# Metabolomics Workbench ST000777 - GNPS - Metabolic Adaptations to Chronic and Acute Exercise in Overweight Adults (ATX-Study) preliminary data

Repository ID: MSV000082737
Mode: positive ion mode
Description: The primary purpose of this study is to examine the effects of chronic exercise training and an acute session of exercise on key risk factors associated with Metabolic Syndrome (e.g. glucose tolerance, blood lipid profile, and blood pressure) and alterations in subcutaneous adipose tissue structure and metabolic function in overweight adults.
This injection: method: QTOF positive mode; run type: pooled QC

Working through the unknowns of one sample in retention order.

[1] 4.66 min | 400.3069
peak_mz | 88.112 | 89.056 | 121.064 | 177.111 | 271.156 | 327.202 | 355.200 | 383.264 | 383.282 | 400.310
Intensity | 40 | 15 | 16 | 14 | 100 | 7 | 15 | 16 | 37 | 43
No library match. No confident formula. Neutral losses: NH3 to 383.282. Small ions: 88.112 C5H14N+.

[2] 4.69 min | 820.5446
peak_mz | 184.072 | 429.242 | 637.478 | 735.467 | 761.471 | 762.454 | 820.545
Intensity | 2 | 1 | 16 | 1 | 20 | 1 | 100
Ion formula probably C44H80NNaO9P+. Another ion of the same compound would help confirm this.

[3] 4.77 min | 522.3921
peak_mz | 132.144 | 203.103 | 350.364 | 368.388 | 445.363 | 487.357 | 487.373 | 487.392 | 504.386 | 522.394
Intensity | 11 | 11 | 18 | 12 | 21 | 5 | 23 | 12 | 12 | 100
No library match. No confident formula. Neutral losses: H2O + NH3 to 487.357.

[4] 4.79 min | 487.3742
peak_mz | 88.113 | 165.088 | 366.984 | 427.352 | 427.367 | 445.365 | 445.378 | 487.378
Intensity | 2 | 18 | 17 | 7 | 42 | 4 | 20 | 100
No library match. Candidate ion formulas, none certain: C26H51N2O6+ 0.28.

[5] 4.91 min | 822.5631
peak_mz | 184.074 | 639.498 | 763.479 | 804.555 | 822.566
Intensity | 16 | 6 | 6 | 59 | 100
ann | C5H15NO4P+ | - | - | C46H79NO8P+ loss of H2O | C46H81NO9P+ precursor
Likely the lipid PC 38:6;O (C46H80NO9P, [M+H]+). Confidence 0.83.

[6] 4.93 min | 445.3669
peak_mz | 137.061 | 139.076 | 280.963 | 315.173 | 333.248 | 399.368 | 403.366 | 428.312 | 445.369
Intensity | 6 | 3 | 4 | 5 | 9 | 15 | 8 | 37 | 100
The ion is C29H49O3+. This scan alone may not settle the call.

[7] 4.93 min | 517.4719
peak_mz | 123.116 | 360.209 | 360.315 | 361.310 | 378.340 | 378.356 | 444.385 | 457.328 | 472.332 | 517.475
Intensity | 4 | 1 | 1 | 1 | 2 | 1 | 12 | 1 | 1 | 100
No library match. Candidate ion formulas, none certain: C33H61N2O2+ 0.42. Small ions: 123.116 C9H15+.

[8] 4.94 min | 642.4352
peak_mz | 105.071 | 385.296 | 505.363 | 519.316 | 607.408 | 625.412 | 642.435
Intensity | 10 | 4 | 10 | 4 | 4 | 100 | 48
ann | C8H9+ | C22H41O5+ | - | - | - | C38H57O7+ loss of NH3 | C38H60NO7+ precursor
Ion formula probably C38H60NO7+. Confidence 0.51.
Structure candidates for C38H56O7 [M+NH4]+, most likely first: CCCCCCCCCCCCCCCC(=O)OCC(O)C1OC(c2ccc(C)cc2)OC2COC(c3ccc(C)cc3)OC21 (in silico): 10%; not listed: 90%

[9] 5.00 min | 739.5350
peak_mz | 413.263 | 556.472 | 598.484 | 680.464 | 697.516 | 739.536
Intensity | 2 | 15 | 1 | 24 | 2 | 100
ann | - | - | - | C36H68NNaO7P+ loss of C3H9N | C38H75NaO7P+ loss of CH2N2 | C39H77N2NaO7P+ precursor
Likely the lipid SM 34:2;O3 (C39H77N2O7P, [M+Na]+). Confidence 0.89.

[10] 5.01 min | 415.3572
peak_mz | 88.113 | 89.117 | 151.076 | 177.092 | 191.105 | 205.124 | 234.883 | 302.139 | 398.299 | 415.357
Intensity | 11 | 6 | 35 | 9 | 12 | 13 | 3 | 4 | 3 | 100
The ion is C28H47O2+. This scan alone may not settle the call.

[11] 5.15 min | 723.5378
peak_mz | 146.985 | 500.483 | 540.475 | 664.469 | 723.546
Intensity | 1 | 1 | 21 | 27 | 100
ann | C4H4O4P+ | - | C34H63NNaO2+ | C36H68NNaO6P+ loss of C3H9N | C39H77N2NaO6P+ precursor
A weak lead: SM 34:2;O2, C39H77N2O6P, [M+Na]+. Confidence 0.55.

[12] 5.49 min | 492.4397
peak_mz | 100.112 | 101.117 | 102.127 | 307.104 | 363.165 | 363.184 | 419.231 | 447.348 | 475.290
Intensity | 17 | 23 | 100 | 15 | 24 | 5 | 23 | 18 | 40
Ion formula probably C31H58NO3+.

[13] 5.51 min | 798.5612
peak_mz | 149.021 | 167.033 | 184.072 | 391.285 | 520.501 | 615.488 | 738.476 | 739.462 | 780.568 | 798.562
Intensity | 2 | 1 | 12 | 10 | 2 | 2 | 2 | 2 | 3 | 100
Ion formula probably C44H81NO9P+.

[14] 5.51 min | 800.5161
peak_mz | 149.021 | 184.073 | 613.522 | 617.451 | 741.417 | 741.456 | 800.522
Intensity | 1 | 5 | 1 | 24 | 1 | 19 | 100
ann | - | C9H12O4+• | C40H69O4+ | - | - | - | C44H76NNaO8P+ precursor
A weak lead: PC 36:6, C44H76NO8P, [M+Na]+. Confidence 0.60.

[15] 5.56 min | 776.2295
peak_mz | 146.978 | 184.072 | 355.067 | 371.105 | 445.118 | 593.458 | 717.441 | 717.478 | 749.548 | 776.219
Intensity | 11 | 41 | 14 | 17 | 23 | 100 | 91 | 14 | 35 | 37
Likely siloxane background ion. This scan alone may not settle the call. Confidence 0.93.

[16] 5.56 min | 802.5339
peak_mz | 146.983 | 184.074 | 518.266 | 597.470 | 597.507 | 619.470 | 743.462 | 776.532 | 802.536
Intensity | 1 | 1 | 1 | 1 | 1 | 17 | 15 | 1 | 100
ann | C2H5NaO4P+ | - | C26H42NNaO6P+ | - | - | - | C41H69NaO8P+ loss of C3H9N | - | C44H78NNaO8P+ precursor
Likely the lipid PC 36:5 (C44H78NO8P, [M+Na]+). Confidence 0.85.

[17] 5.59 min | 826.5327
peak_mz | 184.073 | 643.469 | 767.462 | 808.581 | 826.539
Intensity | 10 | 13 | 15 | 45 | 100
The ion is C46H78NNaO8P+.

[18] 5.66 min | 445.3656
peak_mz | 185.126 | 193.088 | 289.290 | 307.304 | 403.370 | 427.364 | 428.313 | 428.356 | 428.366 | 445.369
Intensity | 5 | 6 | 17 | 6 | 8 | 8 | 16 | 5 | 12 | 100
Ion formula probably C29H49O3+. This scan alone may not settle the call.

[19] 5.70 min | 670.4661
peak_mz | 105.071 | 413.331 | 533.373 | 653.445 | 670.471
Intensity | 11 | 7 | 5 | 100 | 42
ann | - | - | - | C40H61O7+ loss of NH3 | C40H64NO7+ precursor
Tentatively CCCCCCCCCCCCCCCCCC(=O)OCC(O)C1OC(c2ccc(C)cc2)OC2COC(c3ccc(C)cc3)OC21 or a related isomer (C40H60O7, [M+NH4]+). Confidence 0.59.
Structure candidates for C40H60O7 [M+NH4]+, most likely first: CCCCCCCCCCCCCCCCCC(=O)OCC(O)C1OC(c2ccc(C)cc2)OC2COC(c3ccc(C)cc3)OC21: 59%; not listed: 41%

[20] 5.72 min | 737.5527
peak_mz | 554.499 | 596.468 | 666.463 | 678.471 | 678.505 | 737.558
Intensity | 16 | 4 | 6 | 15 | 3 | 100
Ion formula probably C40H79N2NaO6P+. This scan alone may not settle the call.

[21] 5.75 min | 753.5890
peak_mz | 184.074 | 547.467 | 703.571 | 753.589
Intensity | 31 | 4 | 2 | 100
ann | C5H15NO4P+ | - | - | C43H82N2O6P+ precursor
A weak lead: SM 38:4;O2, C43H81N2O6P, [M+H]+. Confidence 0.68.

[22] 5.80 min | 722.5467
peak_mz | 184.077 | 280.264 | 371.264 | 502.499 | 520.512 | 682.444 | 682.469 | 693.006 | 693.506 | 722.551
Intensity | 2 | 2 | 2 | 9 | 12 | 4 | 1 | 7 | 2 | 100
ann | C12H10NO+ | C18H34NO+ | - | - | - | - | - | - | - | C40H78NNaO6P+ precursor
Ion formula probably C40H78NNaO6P+. Another ion of the same compound would help confirm this. Confidence 0.68.

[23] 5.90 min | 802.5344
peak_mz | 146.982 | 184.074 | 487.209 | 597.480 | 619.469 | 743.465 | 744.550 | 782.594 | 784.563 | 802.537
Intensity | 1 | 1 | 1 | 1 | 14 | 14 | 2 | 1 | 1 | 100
ann | - | - | - | - | - | C41H69NaO8P+ loss of C3H9N | - | - | - | C44H78NNaO8P+ precursor
Likely the lipid PC 36:5 (C44H78NO8P, [M+Na]+). Confidence 0.85.

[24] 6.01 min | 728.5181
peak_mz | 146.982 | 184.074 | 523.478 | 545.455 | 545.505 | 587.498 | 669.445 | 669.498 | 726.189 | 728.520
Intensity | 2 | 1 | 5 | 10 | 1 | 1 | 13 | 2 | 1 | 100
ann | C2H5NaO4P+ | - | C36H61NO+• | C33H62NaO4+ | C33H70O3P+ | - | - | - | - | C38H76NNaO8P+ precursor
Ion formula probably C38H76NNaO8P+. Likely class: Glycerophospholipids. Confidence 0.75.

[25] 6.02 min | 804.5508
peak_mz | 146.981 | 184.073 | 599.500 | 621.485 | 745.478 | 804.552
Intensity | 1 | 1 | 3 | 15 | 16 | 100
ann | C2H5NaO4P+ | - | C37H68NaO4+ | - | C41H71NaO8P+ loss of C3H9N | C44H80NNaO8P+ precursor
Ion C44H80NNaO8P+, likely [M+Na]+ of C44H80NO8P; structure open. Confidence 0.74.

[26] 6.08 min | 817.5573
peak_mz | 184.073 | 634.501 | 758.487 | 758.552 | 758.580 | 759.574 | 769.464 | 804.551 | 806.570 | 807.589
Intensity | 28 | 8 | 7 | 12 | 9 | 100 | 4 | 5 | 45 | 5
Ion formula probably C45H80NNaO8P+. The selected precursor is its M+1 isotope peak.

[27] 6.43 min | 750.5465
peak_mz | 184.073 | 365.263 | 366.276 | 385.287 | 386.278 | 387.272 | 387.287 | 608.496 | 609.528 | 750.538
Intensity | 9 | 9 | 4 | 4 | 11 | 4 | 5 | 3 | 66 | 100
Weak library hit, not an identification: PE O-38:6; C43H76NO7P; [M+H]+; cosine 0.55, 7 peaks. No confident formula. Neutral losses: C2H8NO4P to 609.528.

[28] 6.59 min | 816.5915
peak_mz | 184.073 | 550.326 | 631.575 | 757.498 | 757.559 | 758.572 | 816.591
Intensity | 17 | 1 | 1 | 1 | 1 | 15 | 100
ann | C5H15NO4P+ | - | - | - | - | - | C48H83NO7P+ precursor
A weak lead: PC O-40:8, C48H82NO7P, [M+H]+. This scan alone may not settle the call. Confidence 0.68.

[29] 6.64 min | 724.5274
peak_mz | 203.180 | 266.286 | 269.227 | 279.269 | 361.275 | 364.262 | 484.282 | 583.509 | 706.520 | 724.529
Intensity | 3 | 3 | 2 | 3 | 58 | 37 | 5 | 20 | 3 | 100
ann | C15H23+ | C18H36N+ | C20H29+ | C19H35O+ | C23H37O3+ | C18H39NO4P+ | C25H43NO6P+ | C39H67O3+ | C41H73NO6P+ loss of H2O | C41H75NO7P+ precursor
A weak lead: PE O-36:5, C41H74NO7P, [M+H]+. Confidence 0.59.

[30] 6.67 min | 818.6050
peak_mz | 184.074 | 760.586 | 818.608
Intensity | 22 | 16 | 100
ann | C5H15NO4P+ | - | C48H85NO7P+ precursor
Ion formula probably C48H85NO7P+. Likely class: Glycerophospholipids. Confidence 0.60.

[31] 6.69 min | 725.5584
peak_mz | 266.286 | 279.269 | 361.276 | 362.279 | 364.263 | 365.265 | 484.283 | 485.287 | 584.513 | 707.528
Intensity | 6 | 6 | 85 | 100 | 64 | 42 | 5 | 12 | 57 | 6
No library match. Candidate ion formulas, none certain: C41H78N2O6P+ 0.52. Top candidate: [M+H]+ of C41H77N2O6P. If C41H78N2O6P+: assigned ions: 484.283 C25H43NO6P+, 279.269 C19H35O+.

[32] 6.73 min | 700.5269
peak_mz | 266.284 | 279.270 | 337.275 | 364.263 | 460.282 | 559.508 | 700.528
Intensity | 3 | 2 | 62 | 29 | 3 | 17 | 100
ann | C18H36N+ | - | C21H37O3+ | C18H39NO4P+ | C23H43NO6P+ | C37H67O3+ | C39H75NO7P+ precursor
A weak lead: PE O-34:3, C39H74NO7P, [M+H]+. Confidence 0.58.

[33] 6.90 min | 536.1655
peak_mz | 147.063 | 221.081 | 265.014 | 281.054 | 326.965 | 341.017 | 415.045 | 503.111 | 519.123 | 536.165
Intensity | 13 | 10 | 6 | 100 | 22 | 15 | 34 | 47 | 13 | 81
Likely siloxane background ion. Confidence 0.95.

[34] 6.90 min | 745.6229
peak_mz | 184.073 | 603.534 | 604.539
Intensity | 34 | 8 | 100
The ion is C42H86N2O6P+.
